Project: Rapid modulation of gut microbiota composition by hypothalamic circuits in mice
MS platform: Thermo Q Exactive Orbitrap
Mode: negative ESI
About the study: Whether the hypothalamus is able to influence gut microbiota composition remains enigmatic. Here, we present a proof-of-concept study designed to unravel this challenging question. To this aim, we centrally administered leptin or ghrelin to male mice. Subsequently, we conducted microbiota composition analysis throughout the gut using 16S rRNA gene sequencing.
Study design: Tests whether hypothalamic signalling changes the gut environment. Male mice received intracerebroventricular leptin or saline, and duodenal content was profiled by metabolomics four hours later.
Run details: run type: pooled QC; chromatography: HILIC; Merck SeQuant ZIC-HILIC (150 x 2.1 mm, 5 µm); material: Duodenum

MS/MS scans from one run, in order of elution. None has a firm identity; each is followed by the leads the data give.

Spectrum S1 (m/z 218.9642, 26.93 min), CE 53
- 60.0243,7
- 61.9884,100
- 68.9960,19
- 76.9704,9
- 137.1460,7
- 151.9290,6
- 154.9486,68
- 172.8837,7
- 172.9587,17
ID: Best ion formula, uncertain: C3H7O7S2-. This scan alone may not settle the call. Much of the strong signal is not assigned to this ion.

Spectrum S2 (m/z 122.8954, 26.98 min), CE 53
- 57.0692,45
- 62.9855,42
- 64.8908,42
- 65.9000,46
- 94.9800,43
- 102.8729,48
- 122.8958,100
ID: Reads as inorganic or metal-containing ion. (p = 0.65)

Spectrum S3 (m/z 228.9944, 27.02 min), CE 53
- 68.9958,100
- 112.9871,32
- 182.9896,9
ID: Ion formula C4H3F6O4-; adduct and structure open. (p = 0.99).
Peak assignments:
68.9958 = CF3-
182.9896 = C3HF6O2-

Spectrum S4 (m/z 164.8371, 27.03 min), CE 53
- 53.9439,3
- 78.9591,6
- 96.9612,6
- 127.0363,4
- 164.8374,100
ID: Reads as inorganic or metal-containing ion. (p = 0.65)

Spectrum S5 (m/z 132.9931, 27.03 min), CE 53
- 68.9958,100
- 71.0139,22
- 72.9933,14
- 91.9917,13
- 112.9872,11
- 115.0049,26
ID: By mass alone: 71.0139 C3H3O2-. No confident formula. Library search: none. The spectrum may be mixed.

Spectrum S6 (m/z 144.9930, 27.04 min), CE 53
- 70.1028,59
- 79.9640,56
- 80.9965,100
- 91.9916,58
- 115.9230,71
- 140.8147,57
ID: Reads as inorganic or metal-containing ion. This scan alone may not settle the call. (p = 0.78)

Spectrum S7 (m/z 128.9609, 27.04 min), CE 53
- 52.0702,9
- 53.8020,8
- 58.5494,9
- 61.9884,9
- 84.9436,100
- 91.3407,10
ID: Reads as inorganic or metal-containing ion. This scan alone may not settle the call. (p = 0.78) The spectrum may be mixed.

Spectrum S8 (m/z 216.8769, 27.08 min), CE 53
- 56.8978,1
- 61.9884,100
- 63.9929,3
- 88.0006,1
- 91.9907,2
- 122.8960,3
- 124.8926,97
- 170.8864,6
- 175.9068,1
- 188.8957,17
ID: Reads as inorganic or metal-containing ion. (p = 0.80)

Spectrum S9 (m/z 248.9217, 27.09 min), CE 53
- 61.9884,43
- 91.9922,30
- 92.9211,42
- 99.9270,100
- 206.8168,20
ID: Reads as inorganic or metal-containing ion. This scan alone may not settle the call. (p = 0.78)

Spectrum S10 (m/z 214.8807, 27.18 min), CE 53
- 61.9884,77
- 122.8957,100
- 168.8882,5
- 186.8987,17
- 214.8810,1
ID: Reads as inorganic or metal-containing ion. (p = 0.80)

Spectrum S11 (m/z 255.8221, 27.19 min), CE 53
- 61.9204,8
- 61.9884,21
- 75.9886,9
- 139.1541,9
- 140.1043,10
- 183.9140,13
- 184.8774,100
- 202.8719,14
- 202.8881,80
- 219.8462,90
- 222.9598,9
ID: Reads as inorganic or metal-containing ion. (p = 0.80)

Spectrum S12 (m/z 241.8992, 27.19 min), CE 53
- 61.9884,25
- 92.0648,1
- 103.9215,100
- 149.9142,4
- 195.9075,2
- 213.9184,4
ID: Reads as inorganic or metal-containing ion. (p = 0.80)

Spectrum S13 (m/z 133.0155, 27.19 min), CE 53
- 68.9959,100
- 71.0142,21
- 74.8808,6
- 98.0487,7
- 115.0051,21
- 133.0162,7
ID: Best ion formula, uncertain: C5HN4O-. This scan alone may not settle the call. The spectrum may be mixed.

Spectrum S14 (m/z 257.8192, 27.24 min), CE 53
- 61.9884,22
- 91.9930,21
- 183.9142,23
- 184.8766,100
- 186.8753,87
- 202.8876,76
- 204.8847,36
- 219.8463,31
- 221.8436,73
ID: Reads as inorganic or metal-containing ion. (p = 0.80)

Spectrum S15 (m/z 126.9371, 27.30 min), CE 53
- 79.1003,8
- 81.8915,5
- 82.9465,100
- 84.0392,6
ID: Reads as inorganic or metal-containing ion. (p = 0.65)

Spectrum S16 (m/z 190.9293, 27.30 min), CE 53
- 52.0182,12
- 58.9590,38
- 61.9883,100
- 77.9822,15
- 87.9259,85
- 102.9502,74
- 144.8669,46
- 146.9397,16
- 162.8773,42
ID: Reads as inorganic or metal-containing ion. (p = 0.80)

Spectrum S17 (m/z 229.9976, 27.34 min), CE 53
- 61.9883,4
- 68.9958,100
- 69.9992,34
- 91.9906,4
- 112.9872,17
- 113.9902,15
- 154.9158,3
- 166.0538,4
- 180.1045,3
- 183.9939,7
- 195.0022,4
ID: Ion formula C4H3F6O4-; adduct and structure open. The selected precursor is its M+1 isotope peak. (p = 0.95)

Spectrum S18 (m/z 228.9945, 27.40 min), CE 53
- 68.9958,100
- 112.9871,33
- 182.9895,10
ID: Ion formula C4H3F6O4-; adduct and structure open. (p = 0.99).
Peak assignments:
68.9958 = CF3-
182.9895 = C3HF6O2-

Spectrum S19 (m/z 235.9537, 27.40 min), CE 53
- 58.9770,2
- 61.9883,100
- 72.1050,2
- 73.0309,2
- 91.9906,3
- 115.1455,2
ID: Tentative formulas, best first: C5H3ClN3O4S-, score 0.19. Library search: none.

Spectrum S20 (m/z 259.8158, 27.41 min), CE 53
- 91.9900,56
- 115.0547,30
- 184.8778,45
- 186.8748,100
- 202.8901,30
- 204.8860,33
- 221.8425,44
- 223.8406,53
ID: Reads as inorganic or metal-containing ion. (p = 0.80)

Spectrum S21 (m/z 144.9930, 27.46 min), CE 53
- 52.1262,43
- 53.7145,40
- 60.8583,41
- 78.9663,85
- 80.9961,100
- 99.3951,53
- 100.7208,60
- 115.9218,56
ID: Reads as inorganic or metal-containing ion. This scan alone may not settle the call. (p = 0.78)

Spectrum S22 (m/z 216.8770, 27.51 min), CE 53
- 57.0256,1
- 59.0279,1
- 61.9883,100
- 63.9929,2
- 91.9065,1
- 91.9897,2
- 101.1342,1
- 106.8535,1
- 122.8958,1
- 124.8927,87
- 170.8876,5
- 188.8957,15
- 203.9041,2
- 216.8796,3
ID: Reads as inorganic or metal-containing ion. (p = 0.80)

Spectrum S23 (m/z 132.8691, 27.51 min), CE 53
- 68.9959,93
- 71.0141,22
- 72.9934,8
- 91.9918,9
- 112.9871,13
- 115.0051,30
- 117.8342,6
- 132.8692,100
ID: No confident formula. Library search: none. The spectrum may be mixed.

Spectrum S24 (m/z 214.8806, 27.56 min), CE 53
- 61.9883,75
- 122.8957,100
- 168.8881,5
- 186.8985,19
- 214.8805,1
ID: Reads as inorganic or metal-containing ion. (p = 0.80)

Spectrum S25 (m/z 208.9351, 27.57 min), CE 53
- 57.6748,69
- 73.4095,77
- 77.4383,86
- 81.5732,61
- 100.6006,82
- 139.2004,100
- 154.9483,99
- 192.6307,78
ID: Reads as inorganic or metal-containing ion. This scan alone may not settle the call. (p = 0.78)

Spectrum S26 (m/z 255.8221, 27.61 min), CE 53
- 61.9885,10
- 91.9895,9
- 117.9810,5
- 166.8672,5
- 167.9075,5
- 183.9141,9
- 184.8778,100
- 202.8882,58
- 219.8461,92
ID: Reads as inorganic or metal-containing ion. (p = 0.80)

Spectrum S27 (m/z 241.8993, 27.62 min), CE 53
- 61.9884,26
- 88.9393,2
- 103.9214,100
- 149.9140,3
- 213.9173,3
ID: Reads as inorganic or metal-containing ion. (p = 0.80)

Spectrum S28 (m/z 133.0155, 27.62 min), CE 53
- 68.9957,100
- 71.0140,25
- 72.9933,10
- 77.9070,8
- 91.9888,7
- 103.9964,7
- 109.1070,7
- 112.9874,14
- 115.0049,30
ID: Best ion formula, uncertain: C5HN4O-. This scan alone may not settle the call. The spectrum may be mixed.

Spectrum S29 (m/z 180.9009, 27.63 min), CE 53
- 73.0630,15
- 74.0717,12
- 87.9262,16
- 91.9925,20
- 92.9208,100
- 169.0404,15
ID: Reads as inorganic or metal-containing ion. (p = 0.80)
